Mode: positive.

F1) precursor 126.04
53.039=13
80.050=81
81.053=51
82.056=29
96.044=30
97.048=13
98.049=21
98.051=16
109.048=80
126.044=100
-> Unassigned. RT = 8.6 min

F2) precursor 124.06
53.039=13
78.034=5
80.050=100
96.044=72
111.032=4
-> No confident match or formula. RT = 8.6 min

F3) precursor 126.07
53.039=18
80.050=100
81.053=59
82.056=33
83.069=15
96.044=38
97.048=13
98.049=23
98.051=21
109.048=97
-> Unknown. RT = 8.6 min

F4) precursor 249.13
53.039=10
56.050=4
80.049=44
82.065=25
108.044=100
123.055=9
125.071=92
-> Possibly a dimer of the ion at 125.071. Fragments with one fitting formula: 53.039 C4H5+. RT = 8.6 min

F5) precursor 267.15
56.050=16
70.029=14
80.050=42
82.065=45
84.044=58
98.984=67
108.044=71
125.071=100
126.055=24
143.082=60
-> Fragments with one fitting formula: 108.044 C6H6NO+, 84.044 C4H6NO+, 82.065 C5H8N+, 80.050 C5H6N+, 70.029 C3H4NO+, 56.050 C3H6N+. RT = 8.6 min

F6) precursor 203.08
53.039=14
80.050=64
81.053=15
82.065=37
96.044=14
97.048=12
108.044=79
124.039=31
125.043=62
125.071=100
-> Fragments with one fitting formula: 125.071 C6H9N2O+, 124.039 C6H6NO2+, 108.044 C6H6NO+, 96.044 C5H6NO+, 82.065 C5H8N+, 80.050 C5H6N+, 53.039 C4H5+. RT = 8.4 min

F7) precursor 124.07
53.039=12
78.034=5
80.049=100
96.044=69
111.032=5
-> No annotation. RT = 8.6 min

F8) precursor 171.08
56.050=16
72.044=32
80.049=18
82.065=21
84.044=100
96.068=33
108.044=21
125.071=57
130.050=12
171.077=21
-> Unassigned. RT = 8.5 min

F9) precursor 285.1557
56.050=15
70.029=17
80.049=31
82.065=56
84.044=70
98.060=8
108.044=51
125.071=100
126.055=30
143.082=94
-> Possibly a dimer of the ion at 143.082. Fragments with one fitting formula: 143.082 C6H11N2O2+, 126.055 C6H8NO2+, 125.071 C6H9N2O+, 108.044 C6H6NO+, 98.060 C5H8NO+, 84.044 C4H6NO+, 82.065 C5H8N+, 80.049 C5H6N+, 70.029 C3H4NO+, 56.050 C3H6N+. RT = 8.5 min

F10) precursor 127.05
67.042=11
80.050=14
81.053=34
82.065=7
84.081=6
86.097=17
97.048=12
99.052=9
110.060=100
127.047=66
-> Fragments with one fitting formula: 80.050 C5H6N+. RT = 8.4 min

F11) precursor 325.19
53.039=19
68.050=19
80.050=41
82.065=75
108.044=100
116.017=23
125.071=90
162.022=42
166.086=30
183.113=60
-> Fragments with one fitting formula: 166.086 C9H12NO2+, 125.071 C6H9N2O+, 108.044 C6H6NO+, 82.065 C5H8N+, 80.050 C5H6N+, 68.050 C4H6N+, 53.039 C4H5+. RT = 8.4 min

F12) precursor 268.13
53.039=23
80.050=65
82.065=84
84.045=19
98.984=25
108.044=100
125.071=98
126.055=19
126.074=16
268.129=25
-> Fragments with one fitting formula: 126.055 C6H8NO2+, 125.071 C6H9N2O+, 108.044 C6H6NO+, 84.045 C4H6NO+, 82.065 C5H8N+, 80.050 C5H6N+, 53.039 C4H5+. RT = 8.6 min

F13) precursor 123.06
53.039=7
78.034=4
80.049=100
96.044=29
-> Unassigned. RT = 8.6 min

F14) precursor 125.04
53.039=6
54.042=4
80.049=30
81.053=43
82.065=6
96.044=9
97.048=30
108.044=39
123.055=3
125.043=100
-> Unassigned. RT = 8.4 min

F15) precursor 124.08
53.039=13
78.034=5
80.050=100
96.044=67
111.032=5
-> Unknown. RT = 8.5 min

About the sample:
Mass spectrometer: Q Exactive
Sample: method: MS/MS fragmentation, positive mode; run type: standard; material: metabolite standard mixture 3 (sugars, organic acids, phosphates, nucleotides)
Dataset: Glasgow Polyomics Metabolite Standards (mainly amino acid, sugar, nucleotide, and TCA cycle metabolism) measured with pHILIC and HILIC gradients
Tags: Metabolite Standards, Reference Compounds, Amino acids, Sugars, TCA cycle intermediates, pHILIC
